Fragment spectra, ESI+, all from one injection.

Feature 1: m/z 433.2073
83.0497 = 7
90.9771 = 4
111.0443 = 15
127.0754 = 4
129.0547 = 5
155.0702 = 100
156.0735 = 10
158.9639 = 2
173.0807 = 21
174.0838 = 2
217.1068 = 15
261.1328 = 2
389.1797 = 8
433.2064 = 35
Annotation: [M+H]+ of C20H32O10; best candidate, uncertain: 1,4,7,14,17,20-hexaoxacyclohexacosane-8,13,21,26-tetrone, O=C1CCCCC(=O)OCCOCCOC(=O)CCCCC(=O)OCCOCCO1. Class: Carboxylic acids and derivatives. RT = 650 s.
Structure candidates for C20H32O10 [M+H]+, most likely first: 0.67 1,4,7,14,17,20-hexaoxacyclohexacosane-8,13,21,26-tetrone, O=C1CCCCC(=O)OCCOCCOC(=O)CCCCC(=O)OCCOCCO1 | 0.33 none of these
Assigned peaks: 83.0497 C5H7O+ | 111.0443 C6H7O2+ | 129.0547 C6H9O3+ | 173.0807 C8H13O4+ | 217.1068 C10H17O5+ | 389.1797 C18H29O9+ loss of C2H4O | 433.2064 C20H33O10+ (precursor)

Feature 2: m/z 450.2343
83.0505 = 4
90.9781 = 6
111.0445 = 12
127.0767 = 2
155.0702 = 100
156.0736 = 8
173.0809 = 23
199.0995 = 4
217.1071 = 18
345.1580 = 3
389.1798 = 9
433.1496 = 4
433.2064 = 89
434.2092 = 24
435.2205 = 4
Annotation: Likely 1,4,7,14,17,20-hexaoxacyclohexacosane-8,13,21,26-tetrone, O=C1CCCCC(=O)OCCOCCOC(=O)CCCCC(=O)OCCOCCO1 (C20H32O10, [M+NH4]+). Class: Carboxylic acids and derivatives. RT = 652 s.
Structure candidates for C20H32O10 [M+NH4]+, most likely first: 0.73 1,4,7,14,17,20-hexaoxacyclohexacosane-8,13,21,26-tetrone, O=C1CCCCC(=O)OCCOCCOC(=O)CCCCC(=O)OCCOCCO1 | 0.27 none of these
Assigned peaks: 83.0505 C5H7O+ | 111.0445 C6H7O2+ | 173.0809 C8H13O4+ | 217.1071 C10H17O5+ | 389.1798 C18H29O9+ loss of C2H7NO | 433.2064 C20H33O10+ loss of NH3

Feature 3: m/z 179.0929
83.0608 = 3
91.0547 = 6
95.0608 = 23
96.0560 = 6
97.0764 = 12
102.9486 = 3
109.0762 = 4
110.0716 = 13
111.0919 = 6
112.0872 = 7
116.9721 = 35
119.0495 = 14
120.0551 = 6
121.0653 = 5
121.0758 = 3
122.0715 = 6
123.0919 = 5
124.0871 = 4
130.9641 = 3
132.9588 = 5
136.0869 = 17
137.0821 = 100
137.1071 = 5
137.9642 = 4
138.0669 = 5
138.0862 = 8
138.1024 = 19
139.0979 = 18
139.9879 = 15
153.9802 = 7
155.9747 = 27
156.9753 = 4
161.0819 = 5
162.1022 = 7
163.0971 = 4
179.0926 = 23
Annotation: C8H11N4O+; most likely C8H10N4O as [M+H]+. No structure assigned. A better scan would help confirm this. RT = 652 s.
Assigned peaks: 95.0608 C5H7N2+ loss of C3H4N2O | 96.0560 C4H6N3+ loss of C4H5NO | 97.0764 C5H9N2+ loss of C3H2N2O | 109.0762 C6H9N2+ loss of C2H2N2O | 110.0716 C5H8N3+ loss of C3H3NO | 111.0919 C6H11N2+ loss of C2N2O | 112.0872 C5H10N3+ loss of C3HNO | 122.0715 C6H8N3+ loss of C2H3NO | 123.0919 C7H11N2+ loss of CN2O | 124.0871 C6H10N3+ loss of C2HNO | 136.0869 C7H10N3+ loss of HNCO | 137.0821 C6H9N4+ loss of C2H2O | 138.0669 C6H8N3O+ loss of C2H3N | 161.0819 C8H9N4+ loss of H2O | 179.0926 C8H11N4O+ (precursor)

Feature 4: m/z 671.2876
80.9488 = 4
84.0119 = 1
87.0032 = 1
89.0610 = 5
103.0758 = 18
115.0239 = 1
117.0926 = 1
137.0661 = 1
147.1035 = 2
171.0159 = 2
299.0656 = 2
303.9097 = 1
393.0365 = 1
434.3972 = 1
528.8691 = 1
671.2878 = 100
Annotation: C30H48NaO15+; most likely C30H48O15 as [M+Na]+. No structure assigned. This ion alone may not settle the call. RT = 653 s.
Assigned peaks: 89.0610 C4H9O2+ | 103.0758 C5H11O2+ | 117.0926 C6H13O2+ | 147.1035 C7H15O3+ | 671.2878 C30H48NaO15+ (precursor)

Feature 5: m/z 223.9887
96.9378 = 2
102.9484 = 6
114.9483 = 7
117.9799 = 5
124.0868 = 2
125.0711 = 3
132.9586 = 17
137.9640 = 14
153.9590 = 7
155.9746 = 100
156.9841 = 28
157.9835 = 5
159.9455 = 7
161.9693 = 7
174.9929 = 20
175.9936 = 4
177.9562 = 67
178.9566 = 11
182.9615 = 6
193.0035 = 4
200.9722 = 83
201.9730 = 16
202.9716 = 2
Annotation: Reads as inorganic or metal-containing ion. RT = 654 s

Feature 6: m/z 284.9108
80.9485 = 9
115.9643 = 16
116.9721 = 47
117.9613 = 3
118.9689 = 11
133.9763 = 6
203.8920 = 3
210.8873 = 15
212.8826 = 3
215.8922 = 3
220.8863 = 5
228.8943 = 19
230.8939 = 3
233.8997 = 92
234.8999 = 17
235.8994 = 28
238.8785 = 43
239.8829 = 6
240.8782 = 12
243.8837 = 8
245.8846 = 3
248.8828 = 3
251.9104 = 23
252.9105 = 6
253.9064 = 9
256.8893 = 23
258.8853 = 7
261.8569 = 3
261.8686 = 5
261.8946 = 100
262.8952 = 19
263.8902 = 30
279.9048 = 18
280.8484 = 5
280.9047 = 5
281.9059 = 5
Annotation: Reads as inorganic or metal-containing ion. RT = 655 s

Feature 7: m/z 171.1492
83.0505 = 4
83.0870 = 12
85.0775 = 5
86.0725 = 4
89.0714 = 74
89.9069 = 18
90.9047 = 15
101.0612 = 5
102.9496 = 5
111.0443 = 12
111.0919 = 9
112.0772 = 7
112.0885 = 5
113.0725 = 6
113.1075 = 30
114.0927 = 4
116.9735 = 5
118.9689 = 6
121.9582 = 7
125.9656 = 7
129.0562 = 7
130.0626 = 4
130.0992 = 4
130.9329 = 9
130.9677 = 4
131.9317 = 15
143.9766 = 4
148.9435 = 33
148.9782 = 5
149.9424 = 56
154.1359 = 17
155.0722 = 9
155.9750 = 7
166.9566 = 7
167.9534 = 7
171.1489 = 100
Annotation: C9H19N2O+; most likely C9H18N2O as [M+H]+. No structure assigned. RT = 655 s

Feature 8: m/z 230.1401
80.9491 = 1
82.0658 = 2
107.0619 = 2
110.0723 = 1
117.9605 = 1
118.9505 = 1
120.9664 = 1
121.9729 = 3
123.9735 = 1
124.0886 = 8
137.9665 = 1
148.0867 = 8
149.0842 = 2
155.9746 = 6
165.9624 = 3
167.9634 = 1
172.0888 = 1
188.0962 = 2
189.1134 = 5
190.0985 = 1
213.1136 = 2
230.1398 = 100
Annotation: Ion formula probably C12H16N5+. Class: Diazines. RT = 655 s.
Assigned peaks: 82.0658 C5H8N+ | 107.0619 C6H7N2+ | 110.0723 C5H8N3+ | 124.0886 C6H10N3+ | 148.0867 C8H10N3+ loss of C4H6N2 | 172.0888 C10H10N3+ loss of C2H6N2 | 189.1134 C10H13N4+ loss of C2H3N | 213.1136 C12H13N4+ loss of NH3 | 230.1398 C12H16N5+ (precursor)

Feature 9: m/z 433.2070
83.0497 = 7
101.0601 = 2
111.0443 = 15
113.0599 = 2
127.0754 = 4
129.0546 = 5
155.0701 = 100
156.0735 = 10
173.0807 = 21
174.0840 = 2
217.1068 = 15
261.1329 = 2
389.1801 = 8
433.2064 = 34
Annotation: [M+H]+ of C20H32O10; best candidate, uncertain: 1,4,7,14,17,20-hexaoxacyclohexacosane-8,13,21,26-tetrone, O=C1CCCCC(=O)OCCOCCOC(=O)CCCCC(=O)OCCOCCO1. Class: Carboxylic acids and derivatives. RT = 656 s.
Structure candidates for C20H32O10 [M+H]+, most likely first: 0.67 1,4,7,14,17,20-hexaoxacyclohexacosane-8,13,21,26-tetrone, O=C1CCCCC(=O)OCCOCCOC(=O)CCCCC(=O)OCCOCCO1 | 0.33 none of these
Assigned peaks: 83.0497 C5H7O+ | 111.0443 C6H7O2+ | 127.0754 C7H11O2+ | 129.0546 C6H9O3+ | 173.0807 C8H13O4+ | 217.1068 C10H17O5+ | 389.1801 C18H29O9+ loss of C2H4O | 433.2064 C20H33O10+ (precursor)

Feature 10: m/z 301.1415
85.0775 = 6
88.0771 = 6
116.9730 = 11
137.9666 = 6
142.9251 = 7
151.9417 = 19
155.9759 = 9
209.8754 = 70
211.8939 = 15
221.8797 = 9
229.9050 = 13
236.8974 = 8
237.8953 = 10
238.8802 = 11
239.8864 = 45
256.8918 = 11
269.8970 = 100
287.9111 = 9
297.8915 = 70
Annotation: Ion formula probably C16H22NaO4+. This ion alone may not settle the call. Much of the strong signal is not assigned to this ion. RT = 656 s

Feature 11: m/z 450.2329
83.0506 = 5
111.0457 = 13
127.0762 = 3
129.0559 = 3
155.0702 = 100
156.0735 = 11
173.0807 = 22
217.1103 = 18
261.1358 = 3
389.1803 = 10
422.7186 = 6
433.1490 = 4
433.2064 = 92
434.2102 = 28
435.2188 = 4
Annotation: Likely 1,4,7,14,17,20-hexaoxacyclohexacosane-8,13,21,26-tetrone, O=C1CCCCC(=O)OCCOCCOC(=O)CCCCC(=O)OCCOCCO1 (C20H32O10, [M+NH4]+). Class: Carboxylic acids and derivatives. RT = 658 s.
Structure candidates for C20H32O10 [M+NH4]+, most likely first: 0.74 1,4,7,14,17,20-hexaoxacyclohexacosane-8,13,21,26-tetrone, O=C1CCCCC(=O)OCCOCCOC(=O)CCCCC(=O)OCCOCCO1 | 0.26 none of these
Assigned peaks: 83.0506 C5H7O+ | 111.0457 C6H7O2+ | 173.0807 C8H13O4+ | 389.1803 C18H29O9+ loss of C2H7NO | 433.2064 C20H33O10+ loss of NH3

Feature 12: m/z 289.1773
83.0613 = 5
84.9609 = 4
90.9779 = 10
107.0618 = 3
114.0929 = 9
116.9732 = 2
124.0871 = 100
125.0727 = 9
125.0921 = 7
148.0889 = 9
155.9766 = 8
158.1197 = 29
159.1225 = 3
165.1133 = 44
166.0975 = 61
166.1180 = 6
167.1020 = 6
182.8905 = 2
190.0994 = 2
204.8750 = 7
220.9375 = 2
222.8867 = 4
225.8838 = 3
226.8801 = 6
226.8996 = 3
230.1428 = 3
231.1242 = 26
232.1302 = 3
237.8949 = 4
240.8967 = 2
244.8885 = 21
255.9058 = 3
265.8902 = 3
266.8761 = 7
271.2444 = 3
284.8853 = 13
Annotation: C14H21N6O+; most likely C14H20N6O as [M+H]+. No structure assigned. A better scan would help confirm this. RT = 659 s.
Assigned peaks: 83.0613 C4H7N2+ | 114.0929 C6H12NO+ | 124.0871 C6H10N3+ | 125.0727 C6H9N2O+ | 165.1133 C8H13N4+ | 166.0975 C8H12N3O+ | 231.1242 C12H15N4O+ loss of C2H6N2

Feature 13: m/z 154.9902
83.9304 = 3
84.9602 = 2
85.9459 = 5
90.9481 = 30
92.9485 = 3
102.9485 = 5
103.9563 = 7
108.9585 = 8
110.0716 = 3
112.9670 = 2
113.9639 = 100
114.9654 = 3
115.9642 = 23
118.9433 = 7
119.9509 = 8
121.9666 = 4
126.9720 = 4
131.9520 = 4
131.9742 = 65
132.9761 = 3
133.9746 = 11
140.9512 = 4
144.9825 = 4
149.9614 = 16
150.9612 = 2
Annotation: Reads as inorganic or metal-containing ion. RT = 660 s

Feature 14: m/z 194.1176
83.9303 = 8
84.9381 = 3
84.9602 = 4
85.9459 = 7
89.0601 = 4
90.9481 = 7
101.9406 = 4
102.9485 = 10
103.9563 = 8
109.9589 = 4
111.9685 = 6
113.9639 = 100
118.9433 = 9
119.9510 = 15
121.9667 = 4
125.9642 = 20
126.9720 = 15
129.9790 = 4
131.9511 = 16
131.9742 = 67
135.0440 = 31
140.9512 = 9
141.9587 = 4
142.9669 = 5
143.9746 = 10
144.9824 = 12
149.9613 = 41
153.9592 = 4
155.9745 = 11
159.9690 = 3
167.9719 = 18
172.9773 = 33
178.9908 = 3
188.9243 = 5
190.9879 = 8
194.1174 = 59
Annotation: The ion is C11H16NO2+. A better scan would help confirm this. Much of the strong signal is not assigned to this ion. RT = 661 s

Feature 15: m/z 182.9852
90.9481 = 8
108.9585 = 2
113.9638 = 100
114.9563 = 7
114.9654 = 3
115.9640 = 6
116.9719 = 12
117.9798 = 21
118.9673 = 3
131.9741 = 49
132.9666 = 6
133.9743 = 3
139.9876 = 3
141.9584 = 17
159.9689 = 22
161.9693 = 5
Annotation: Reads as inorganic or metal-containing ion. RT = 661 s

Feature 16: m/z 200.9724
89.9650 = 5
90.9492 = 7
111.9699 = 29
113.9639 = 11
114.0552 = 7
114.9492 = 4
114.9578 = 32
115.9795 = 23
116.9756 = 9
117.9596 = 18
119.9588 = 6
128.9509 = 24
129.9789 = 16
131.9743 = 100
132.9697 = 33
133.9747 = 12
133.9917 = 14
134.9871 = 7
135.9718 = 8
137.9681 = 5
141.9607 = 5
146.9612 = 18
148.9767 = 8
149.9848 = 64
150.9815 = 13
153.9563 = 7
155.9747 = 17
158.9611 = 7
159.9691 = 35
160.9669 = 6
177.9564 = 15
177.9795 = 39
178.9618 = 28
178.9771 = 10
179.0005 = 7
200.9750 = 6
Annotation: Reads as inorganic or metal-containing ion. RT = 662 s

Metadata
Sample origin: Homo sapiens
MS platform: Q Exactive
Preparation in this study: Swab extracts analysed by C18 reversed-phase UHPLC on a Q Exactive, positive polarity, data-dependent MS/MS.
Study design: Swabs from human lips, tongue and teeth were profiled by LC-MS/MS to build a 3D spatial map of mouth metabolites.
Material: mouth swab
Method: C18 RP-UHPLC, Q Exactive, positive mode
Data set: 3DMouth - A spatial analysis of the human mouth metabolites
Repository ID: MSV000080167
